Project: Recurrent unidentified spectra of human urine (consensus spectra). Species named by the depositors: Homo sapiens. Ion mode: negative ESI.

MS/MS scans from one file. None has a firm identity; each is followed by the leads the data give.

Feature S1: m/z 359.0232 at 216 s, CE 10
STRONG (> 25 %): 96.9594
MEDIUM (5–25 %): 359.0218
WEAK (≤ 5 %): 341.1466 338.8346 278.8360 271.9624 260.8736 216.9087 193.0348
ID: Likely inorganic or metal-containing ion.

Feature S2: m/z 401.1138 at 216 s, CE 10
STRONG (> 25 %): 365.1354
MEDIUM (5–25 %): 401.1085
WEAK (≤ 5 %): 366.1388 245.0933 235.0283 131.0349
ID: [M+Cl]- of C17H22N2O7; a weak lead is Tryptophan 2-C-mannoside, NC(Cc1c(C2OC(CO)C(O)C(O)C2O)[nH]c2ccccc12)C(=O)O or something close to it. Another ion of the same compound would help confirm this.
Peak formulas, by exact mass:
365.1354: C17H21N2O7-
401.1085: C17H22ClN2O7- precursor

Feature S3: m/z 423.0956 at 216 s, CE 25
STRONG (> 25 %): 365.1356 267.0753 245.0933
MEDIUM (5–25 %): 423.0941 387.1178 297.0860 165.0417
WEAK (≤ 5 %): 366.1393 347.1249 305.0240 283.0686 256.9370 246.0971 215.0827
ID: Tentative composition C17H21ClN2NaO7-. Another ion of the same compound would help confirm this.
Peak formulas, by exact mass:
165.0417: C5H9O6-
365.1356: C17H21N2O7-
387.1178: C17H20N2NaO7-
423.0941: C17H21ClN2NaO7- precursor

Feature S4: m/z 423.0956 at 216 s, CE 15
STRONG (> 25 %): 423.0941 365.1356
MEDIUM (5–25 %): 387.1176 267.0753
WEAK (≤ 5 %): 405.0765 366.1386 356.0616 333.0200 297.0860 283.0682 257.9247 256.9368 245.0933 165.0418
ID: Tentative composition C17H21ClN2NaO7-. Another ion of the same compound would help confirm this.
Peak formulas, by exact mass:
365.1356: C17H21N2O7-
387.1176: C17H20N2NaO7-
423.0941: C17H21ClN2NaO7- precursor

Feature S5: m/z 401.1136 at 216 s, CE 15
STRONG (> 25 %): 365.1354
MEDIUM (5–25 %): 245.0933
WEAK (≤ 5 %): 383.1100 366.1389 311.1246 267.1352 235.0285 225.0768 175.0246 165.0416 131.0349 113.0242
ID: [M+Cl]- of C17H22N2O7; a weak lead is Tryptophan 2-C-mannoside, NC(Cc1c(C2OC(CO)C(O)C(O)C2O)[nH]c2ccccc12)C(=O)O or something close to it. Another ion of the same compound would help confirm this.
Peak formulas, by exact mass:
365.1354: C17H21N2O7-

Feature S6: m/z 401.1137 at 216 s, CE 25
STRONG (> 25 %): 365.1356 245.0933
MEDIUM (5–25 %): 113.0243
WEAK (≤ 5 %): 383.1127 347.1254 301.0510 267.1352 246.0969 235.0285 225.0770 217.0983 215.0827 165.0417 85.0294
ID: Ion C17H22ClN2O7-, likely [M+Cl]- of C17H22N2O7; structure open.
Peak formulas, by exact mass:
113.0243: C5H5O3-
267.1352: C13H19N2O4-
365.1356: C17H21N2O7-

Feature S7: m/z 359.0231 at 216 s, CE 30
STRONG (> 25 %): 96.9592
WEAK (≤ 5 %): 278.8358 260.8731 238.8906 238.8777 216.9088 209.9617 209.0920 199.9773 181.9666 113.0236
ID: Likely inorganic or metal-containing ion.

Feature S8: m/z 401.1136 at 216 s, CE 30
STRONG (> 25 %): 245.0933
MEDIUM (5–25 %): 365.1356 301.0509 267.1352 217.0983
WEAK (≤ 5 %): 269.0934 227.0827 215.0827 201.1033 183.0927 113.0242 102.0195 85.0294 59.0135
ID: Ion C17H22ClN2O7-, likely [M+Cl]- of C17H22N2O7; structure open.
Peak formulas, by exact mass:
113.0242: C5H5O3-
217.0983: C12H13N2O2-
267.1352: C13H19N2O4-
365.1356: C17H21N2O7-

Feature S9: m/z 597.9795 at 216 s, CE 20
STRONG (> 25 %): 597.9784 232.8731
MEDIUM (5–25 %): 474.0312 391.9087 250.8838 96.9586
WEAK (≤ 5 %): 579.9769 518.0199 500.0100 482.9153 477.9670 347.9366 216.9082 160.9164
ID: Likely inorganic or metal-containing ion.

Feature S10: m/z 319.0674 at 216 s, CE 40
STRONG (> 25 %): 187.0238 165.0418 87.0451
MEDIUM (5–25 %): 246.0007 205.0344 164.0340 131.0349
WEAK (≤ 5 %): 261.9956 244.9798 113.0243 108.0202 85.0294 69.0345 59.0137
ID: Neutral losses: C5H8O4 to 187.0238. Small ions: 87.0451 C4H7O2-. No formula scored well. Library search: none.

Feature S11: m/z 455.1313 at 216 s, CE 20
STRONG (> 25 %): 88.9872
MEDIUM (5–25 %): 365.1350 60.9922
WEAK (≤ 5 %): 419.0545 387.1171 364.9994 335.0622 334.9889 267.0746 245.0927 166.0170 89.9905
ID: Ranked ion formulas (unconfirmed): C19H23N2O11- (80% of fragment height). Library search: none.

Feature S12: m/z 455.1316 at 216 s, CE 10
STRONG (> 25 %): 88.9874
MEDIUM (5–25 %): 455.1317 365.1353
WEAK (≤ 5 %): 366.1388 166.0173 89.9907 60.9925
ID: Ranked ion formulas (unconfirmed): C20H27N2O6S2- (95% of fragment height). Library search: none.

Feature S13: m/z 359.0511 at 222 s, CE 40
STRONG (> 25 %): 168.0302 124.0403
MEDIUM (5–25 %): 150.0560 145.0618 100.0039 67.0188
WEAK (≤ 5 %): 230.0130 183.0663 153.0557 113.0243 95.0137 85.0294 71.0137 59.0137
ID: Small ions: 100.0039 C3H2NO3-. Ranked ion formulas (unconfirmed): C9H16N2O11P- (96% of fragment height); C16H11N2O8- (96% of fragment height). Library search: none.

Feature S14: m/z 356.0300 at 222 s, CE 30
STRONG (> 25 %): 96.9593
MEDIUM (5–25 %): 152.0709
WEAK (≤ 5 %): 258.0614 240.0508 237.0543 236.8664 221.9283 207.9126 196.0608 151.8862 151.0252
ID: Likely inorganic or metal-containing ion.

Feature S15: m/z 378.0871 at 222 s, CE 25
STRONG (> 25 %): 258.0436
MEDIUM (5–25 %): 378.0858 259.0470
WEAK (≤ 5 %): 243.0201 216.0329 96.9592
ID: Ranked ion formulas (unconfirmed): C14H20NO9S- (100% of fragment height). Top candidate: [M-H]- of C14H21NO9S. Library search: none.
